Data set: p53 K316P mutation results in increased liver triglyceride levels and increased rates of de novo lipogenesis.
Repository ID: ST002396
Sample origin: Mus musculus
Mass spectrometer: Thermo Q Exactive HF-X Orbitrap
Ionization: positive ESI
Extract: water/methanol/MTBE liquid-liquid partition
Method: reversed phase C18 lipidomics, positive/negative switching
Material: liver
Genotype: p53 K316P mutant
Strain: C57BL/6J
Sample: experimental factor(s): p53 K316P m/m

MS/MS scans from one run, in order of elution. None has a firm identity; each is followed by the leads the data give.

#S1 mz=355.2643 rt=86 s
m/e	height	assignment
73.047	1
81.070	1	C6H9+
91.058	1
95.086	2	C7H11+
107.086	1	C8H11+
109.101	1	C8H13+
119.086	1	C9H11+
123.117	1	C9H15+
137.097	1	C9H13O+
145.101	1	C11H13+
147.117	1	C11H15+
159.117	1	C12H15+ (loss of C12H20O2)
185.165	1
199.148	1	C15H19+ (loss of C9H16O2)
209.134	1	C16H17+ (loss of C8H18O2)
213.164	2	C16H21+ (loss of C8H14O2)
227.142	1
227.179	1	C17H23+ (loss of C7H12O2)
241.193	1
245.152	1
254.249	1
255.210	1
285.010	1
302.200	1
319.242	1	C24H31+ (loss of 2 H2O)
337.249	1
338.270	1
355.264	100	precursor
Annotation?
Tentative composition C24H35O2+.

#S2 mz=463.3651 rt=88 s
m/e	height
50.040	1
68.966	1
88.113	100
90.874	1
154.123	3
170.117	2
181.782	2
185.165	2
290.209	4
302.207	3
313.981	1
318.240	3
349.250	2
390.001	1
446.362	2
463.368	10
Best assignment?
Low-mass fragments fit 88.113 C5H14N+. Candidate ion formulas, none certain: C26H47N4O3+, score 0.29. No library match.

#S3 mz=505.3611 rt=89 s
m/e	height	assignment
210.110	24	C9H17NNaO3+
226.106	1
240.232	1
318.240	50	C18H33NNaO2+ (loss of C9H17NO3)
332.219	1
334.235	1
505.362	100	precursor
Which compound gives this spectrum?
Tentative composition C27H50N2NaO5+.

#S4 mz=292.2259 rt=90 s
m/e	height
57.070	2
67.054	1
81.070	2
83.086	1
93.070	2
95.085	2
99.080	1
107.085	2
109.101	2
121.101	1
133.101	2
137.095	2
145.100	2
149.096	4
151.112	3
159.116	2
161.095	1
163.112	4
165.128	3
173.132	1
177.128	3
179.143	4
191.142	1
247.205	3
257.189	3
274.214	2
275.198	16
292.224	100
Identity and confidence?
Precursor loses H2O + NH3 to 257.189, CH3NO to 247.205. Low-mass fragments fit 121.101 C9H13+, 109.101 C8H13+, 107.085 C8H11+, 95.085 C7H11+, 93.070 C7H9+, 83.086 C6H11+, 81.070 C6H9+, 67.054 C5H7+, 57.070 C4H9+. Candidate ion formulas, none certain: C16H31NNaO2+, score 0.09. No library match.

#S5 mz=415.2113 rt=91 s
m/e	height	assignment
119.086	100	C9H11+
133.065	1
215.258	3
What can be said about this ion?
Tentative composition C24H31O6+.
Ranked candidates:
- Schizandrin, COc1cc2c(c(OC)c1OC)-c1c(cc(OC)c(OC)c1OC)CC(C)(O)C(C)C2 as [M+H-H2O]+ 30%
- CCc1ccc(C2OC3COC(c4ccc(CC)cc4)OC3C(C(O)CO)O2)cc1 as [M+H]+ 6%
- Dimethyldibenzylidene sorbitol, Cc1ccc(C2OC3COC(c4ccc(C)c(C)c4)OC3C(C(O)CO)O2)cc1C as [M+H]+ 6%
- other 58%

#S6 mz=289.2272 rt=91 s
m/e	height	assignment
90.977	1
272.201	16	C18H26NO+ (loss of NH3)
272.234	1
289.227	100	precursor
Which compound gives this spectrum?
Tentative composition C18H29N2O+.
Ranked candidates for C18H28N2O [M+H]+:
- Flabellidine, CC(=O)N1CCCC2=C1CC1CC(C)CC23NCCCC13 22%
- other 78%

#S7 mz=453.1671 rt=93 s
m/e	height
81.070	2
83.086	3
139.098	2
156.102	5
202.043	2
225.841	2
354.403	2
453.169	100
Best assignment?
Tentative composition C24H30KO6+. Another ion of the same compound would help confirm this.

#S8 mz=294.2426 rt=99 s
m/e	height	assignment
57.071	15	C4H9+
67.055	10	C5H7+
71.086	27	C5H11+
81.071	20	C6H9+
93.070	15	C7H9+
95.086	20	C7H11+ (loss of C11H21NO2)
99.081	38	C6H11O+ (loss of C12H21NO)
107.086	12	C8H11+ (loss of C10H21NO2)
109.101	11	C8H13+ (loss of C10H19NO2)
121.101	19	C9H13+ (loss of C9H19NO2)
125.097	9	C8H13O+ (loss of C10H19NO)
127.112	11	C8H15O+ (loss of C10H17NO)
133.101	13	C10H13+ (loss of C8H19NO2)
135.117	20	C10H15+ (loss of C8H17NO2)
137.097	10	C9H13O+ (loss of C9H19NO)
151.112	22	C10H15O+ (loss of C8H17NO)
161.133	16	C12H17+ (loss of C6H15NO2)
163.112	10	C11H15O+ (loss of C7H17NO)
165.128	12	C11H17O+ (loss of C7H15NO)
179.143	63	C12H19O+ (loss of C6H13NO)
193.159	10	C13H21O+ (loss of C5H11NO)
196.170	13	C12H22NO+ (loss of C6H10O)
216.897	11
241.196	11	C18H25+ (loss of 2 H2O + NH3)
248.210	10
259.206	19	C18H27O+ (loss of H2O + NH3)
277.217	100	C18H29O2+ (loss of NH3)
294.243	30	precursor
Which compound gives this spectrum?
The ion is C18H32NO2+. This scan alone may not settle the call.

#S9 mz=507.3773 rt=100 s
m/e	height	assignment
210.110	20	C9H17NNaO3+
217.031	2
319.242	1
320.256	20	C18H35NNaO2+ (loss of C9H17NO3)
489.368	1
507.378	100	precursor
What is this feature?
Tentative composition C27H52N2NaO5+. Another ion of the same compound would help confirm this.

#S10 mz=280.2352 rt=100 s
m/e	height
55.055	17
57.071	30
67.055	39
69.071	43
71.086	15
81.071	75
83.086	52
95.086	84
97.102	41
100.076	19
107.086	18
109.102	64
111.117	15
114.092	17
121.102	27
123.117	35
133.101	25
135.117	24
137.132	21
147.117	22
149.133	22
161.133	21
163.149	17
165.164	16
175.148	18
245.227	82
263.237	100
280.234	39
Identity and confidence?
The ion is C18H31O2+. Class: Fatty Acyls. The selected precursor is its M+1 isotope peak. The spectrum may be mixed.

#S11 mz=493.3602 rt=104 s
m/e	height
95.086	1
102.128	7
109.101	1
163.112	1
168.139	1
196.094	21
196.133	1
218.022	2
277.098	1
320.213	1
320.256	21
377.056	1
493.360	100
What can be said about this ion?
Low-mass fragments fit 109.101 C8H13+, 102.128 C6H16N+, 95.086 C7H11+. No formula scored well. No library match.

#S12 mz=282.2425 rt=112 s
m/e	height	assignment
57.071	81	C4H9+
67.055	36	C5H7+
69.071	49	C5H9+
81.070	62	C6H9+
83.086	32	C6H11+ (loss of C11H21NO2)
85.102	32	C6H13+ (loss of C11H19NO2)
93.070	26	C7H9+ (loss of C10H23NO2)
95.086	66	C7H11+ (loss of C10H21NO2)
97.102	32	C7H13+ (loss of C10H19NO2)
107.086	19	C8H11+ (loss of C9H21NO2)
109.101	52	C8H13+ (loss of C9H19NO2)
113.096	49	C7H13O+ (loss of C10H19NO)
121.102	49	C9H13+ (loss of C8H19NO2)
123.117	28	C9H15+ (loss of C8H17NO2)
127.112	87	C8H15O+ (loss of C9H17NO)
135.117	50	C10H15+ (loss of C7H17NO2)
139.112	63	C9H15O+ (loss of C8H17NO)
149.133	22	C11H17+ (loss of C6H15NO2)
153.128	23	C10H17O+ (loss of C7H15NO)
169.121	20
219.211	36	C16H27+ (loss of CH5NO2)
226.099	19
229.195	20	C17H25+ (loss of 2 H2O + NH3)
247.205	41
247.235	24
265.216	100
265.245	29
282.242	27	precursor
Annotation?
The ion is C17H32NO2+.

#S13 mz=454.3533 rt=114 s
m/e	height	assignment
57.071	19	C4H9+
67.055	38	C5H7+
69.070	38	C5H9+
71.086	17	C5H11+
81.071	63	C6H9+
83.086	82	C6H11+
95.086	69	C7H11+
97.102	41	C7H13+
109.102	50	C8H13+
111.081	16	C7H11O+
111.117	18	C8H15+
121.102	16	C9H13+
123.117	47	C9H15+
133.101	32	C10H13+
135.116	18
137.096	20	C9H13O+
137.133	17	C10H17+
147.118	29	C11H15+
149.133	19	C11H17+
161.134	22	C12H17+
163.148	19
175.149	17	C13H19+
245.225	89
263.237	100	C18H31O+ (loss of C8H17NO4)
280.265	50	C18H34NO+ (loss of C8H14O4)
298.274	31	C18H36NO2+ (loss of C8H12O3)
299.260	21	C18H35O3+ (loss of C8H13NO2)
454.349	33	precursor
Identity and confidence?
Ion C26H48NO5+, likely [M+H]+ of C26H47NO5; structure open. Class: Fatty Acyls.

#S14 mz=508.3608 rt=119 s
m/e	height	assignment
81.071	2	C6H9+
109.102	1	C8H13+
211.095	3	C9H16NaO4+
312.373	2
320.256	28	C18H35NNaO2+ (loss of C9H16O4)
322.308	2	C19H41NNaO+ (loss of C8H10O5)
451.915	2
488.897	2
508.362	100	precursor
What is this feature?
Tentative composition C27H51NNaO6+.

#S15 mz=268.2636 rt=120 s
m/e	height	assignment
57.070	3	C4H9+
58.066	1	C3H8N+
69.070	3	C5H9+ (loss of C12H25NO)
71.086	2	C5H11+ (loss of C12H23NO)
81.070	2	C6H9+ (loss of C11H25NO)
83.086	3	C6H11+ (loss of C11H23NO)
85.101	1	C6H13+ (loss of C11H21NO)
95.086	3	C7H11+ (loss of C10H23NO)
97.102	3	C7H13+ (loss of C10H21NO)
107.086	1	C8H11+ (loss of C9H23NO)
109.101	2	C8H13+ (loss of C9H21NO)
111.117	2	C8H15+ (loss of C9H19NO)
114.091	2	C6H12NO+ (loss of C11H22)
121.101	3	C9H13+ (loss of C8H21NO)
123.117	2	C9H15+ (loss of C8H19NO)
125.096	1	C8H13O+ (loss of C9H21N)
135.117	3	C10H15+ (loss of C7H19NO)
136.062	2
139.112	1	C9H15O+ (loss of C8H19N)
149.132	1
205.195	2	C15H25+ (loss of C2H9NO)
211.206	2	C14H27O+ (loss of C3H7N)
212.119	4
233.190	1
233.227	2	C17H29+ (loss of H2O + NH3)
251.201	2
251.236	2
268.263	100	precursor
Identity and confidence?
The ion is C17H34NO+.

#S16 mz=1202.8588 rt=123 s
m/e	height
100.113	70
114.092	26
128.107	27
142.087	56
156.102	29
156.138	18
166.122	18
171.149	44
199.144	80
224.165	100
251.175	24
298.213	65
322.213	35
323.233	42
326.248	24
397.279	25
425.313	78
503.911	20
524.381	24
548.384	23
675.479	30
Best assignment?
Low-mass fragments fit 142.087 C7H12NO2+, 128.107 C7H14NO+, 114.092 C6H12NO+, 100.113 C6H14N+. No formula scored well. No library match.

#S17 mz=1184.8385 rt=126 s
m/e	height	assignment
86.097	17	C5H12N+
100.113	81	C6H14N+
114.092	21	C6H12NO+
116.029	14
128.107	28	C7H14NO+
142.086	41	C7H12NO2+
156.102	56	C8H14NO2+
171.149	32	C9H19N2O+
194.118	26	C11H16NO2+
199.145	90	C10H19N2O2+
210.149	51	C12H20NO2+
223.181	24	C13H23N2O+
224.164	100	C13H22NO2+
251.175	47	C14H23N2O2+
298.212	65
322.212	69	C13H24N9O+
323.232	46	C14H27N8O+
364.258	17
397.282	27
425.309	69
435.293	14
449.309	33
489.586	15
548.385	19
675.479	47
697.509	15
788.548	15
1184.841	32	precursor
What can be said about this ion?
[M+H]+ of C62H109N11O11; a weak lead is CC=CCC(C)C=C1C(=O)NC(CC)C(=O)N(C)CC(=O)N(C)C(CC(C)C)C(=O)NC(C(C)C)C(=O)N(C)C(CC(C)C)C(=O)NC(C)C(=O)NC(C)C(=O)N(C)C(CC(C)C)C(=O)N(C)C(CC(C)C)C(=O)N(C)C(C(C)C)C(=O)N1C or something close to it.
Ranked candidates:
- CC=CCC(C)C=C1C(=O)NC(CC)C(=O)N(C)CC(=O)N(C)C(CC(C)C)C(=O)NC(C(C)C)C(=O)N(C)C(CC(C)C)C(=O)NC(C)C(=O)NC(C)C(=O)N(C)C(CC(C)C)C(=O)N(C)C(CC(C)C)C(=O)N(C)C(C(C)C)C(=O)N1C as [M+H]+ 21%
- CC=CCC(C)C1CC(C)C2C(=O)N(C)C1C(=O)NC(CC)C(=O)N(C)CC(=O)N(C)C(CC(C)C)C(=O)NC(C(C)C)C(=O)N(C)C(CC(C)C)C(=O)NC(C)C(=O)NC(C)C(=O)N(C)C(CC(C)C)C(=O)N(C)C(CC(C)C)C(=O)N2C as [M+H]+ 5%
- Isocyclosporin A, CC=CCC(C)C1OC(=O)C(C(C)C)N(C)C(=O)C(CC(C)C)N(C)C(=O)C(CC(C)C)N(C)C(=O)C(C)NC(=O)C(C)NC(=O)C(CC(C)C)N(C)C(=O)C(C(C)C)NC(=O)C(CC(C)C)N(C)C(=O)CN(C)C(=O)C(CC)NC(=O)C1NC as [M+H-H2O]+ 3%
- other 71%

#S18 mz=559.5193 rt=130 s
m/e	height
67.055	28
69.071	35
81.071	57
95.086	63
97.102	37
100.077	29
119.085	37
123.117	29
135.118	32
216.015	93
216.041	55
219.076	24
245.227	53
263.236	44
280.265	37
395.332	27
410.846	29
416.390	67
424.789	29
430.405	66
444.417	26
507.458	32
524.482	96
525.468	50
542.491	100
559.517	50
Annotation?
Precursor loses H2O + NH3 to 524.482. Low-mass fragments fit 135.118 C10H15+, 123.117 C9H15+, 119.085 C9H11+, 97.102 C7H13+, 95.086 C7H11+, 81.071 C6H9+, 69.071 C5H9+, 67.055 C5H7+. No formula scored well. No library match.

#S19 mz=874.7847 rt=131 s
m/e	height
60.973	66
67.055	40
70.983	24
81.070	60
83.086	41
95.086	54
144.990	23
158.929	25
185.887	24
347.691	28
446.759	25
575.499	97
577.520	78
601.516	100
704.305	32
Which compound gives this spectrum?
The ion is C55H104NO6+.
